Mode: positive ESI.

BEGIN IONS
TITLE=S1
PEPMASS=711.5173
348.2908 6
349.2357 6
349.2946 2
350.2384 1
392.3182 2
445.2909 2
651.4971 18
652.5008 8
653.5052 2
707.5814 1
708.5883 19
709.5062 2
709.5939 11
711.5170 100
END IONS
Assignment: Best ion formula, uncertain: C42H72NaO7+. tR 636 s.

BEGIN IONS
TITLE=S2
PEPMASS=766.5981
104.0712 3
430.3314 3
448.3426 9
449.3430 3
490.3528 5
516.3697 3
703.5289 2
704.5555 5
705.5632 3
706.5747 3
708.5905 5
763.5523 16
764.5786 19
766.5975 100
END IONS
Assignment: Fragments with one fitting formula: 104.0712 C4H10NO2+. tR 639 s.

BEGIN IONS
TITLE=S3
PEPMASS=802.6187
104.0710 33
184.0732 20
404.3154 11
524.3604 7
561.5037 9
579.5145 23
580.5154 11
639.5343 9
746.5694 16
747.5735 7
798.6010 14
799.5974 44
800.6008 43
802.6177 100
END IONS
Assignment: Fragments with one fitting formula: 104.0710 C4H10NO2+. tR 640 s.

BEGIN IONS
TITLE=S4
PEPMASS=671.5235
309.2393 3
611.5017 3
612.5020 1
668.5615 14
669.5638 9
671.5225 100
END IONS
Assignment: Reads as inorganic or metal-containing ion. Estimated probability 0.80. tR 656 s.

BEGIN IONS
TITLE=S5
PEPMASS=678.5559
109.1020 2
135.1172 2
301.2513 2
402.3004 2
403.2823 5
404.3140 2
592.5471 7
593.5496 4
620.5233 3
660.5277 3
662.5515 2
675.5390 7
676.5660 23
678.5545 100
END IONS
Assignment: Fragments with one fitting formula: 109.1020 C8H13+. tR 656 s.

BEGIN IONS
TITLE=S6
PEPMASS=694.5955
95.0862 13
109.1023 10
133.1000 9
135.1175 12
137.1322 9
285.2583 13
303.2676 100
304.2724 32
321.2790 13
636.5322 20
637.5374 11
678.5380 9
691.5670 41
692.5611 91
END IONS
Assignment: Fragments with one fitting formula: 137.1322 C10H17+, 95.0862 C7H11+. tR 657 s.

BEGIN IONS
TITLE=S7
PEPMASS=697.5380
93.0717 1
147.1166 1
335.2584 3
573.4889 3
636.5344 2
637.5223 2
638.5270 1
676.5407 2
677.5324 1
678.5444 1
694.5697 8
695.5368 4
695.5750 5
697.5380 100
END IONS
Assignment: Mass differences fit HF to 677.5324. Fragments with one fitting formula: 147.1166 C11H15+. tR 662 s.

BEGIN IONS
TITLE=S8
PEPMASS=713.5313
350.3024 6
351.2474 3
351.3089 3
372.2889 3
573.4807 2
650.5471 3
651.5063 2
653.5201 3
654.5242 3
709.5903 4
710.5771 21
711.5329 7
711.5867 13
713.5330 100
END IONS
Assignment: Best ion formula, uncertain: C42H74NaO7+. This scan alone may not settle the call. tR 663 s.

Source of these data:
Source given for the study: food metagenome
MS platform: maXis
Preparation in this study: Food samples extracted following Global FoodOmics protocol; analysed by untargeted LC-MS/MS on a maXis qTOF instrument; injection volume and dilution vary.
Method: dilution 1x
Material: avocado
Title: GFOP - subsets - Qemistree
Keywords: food, global foodomics
MassIVE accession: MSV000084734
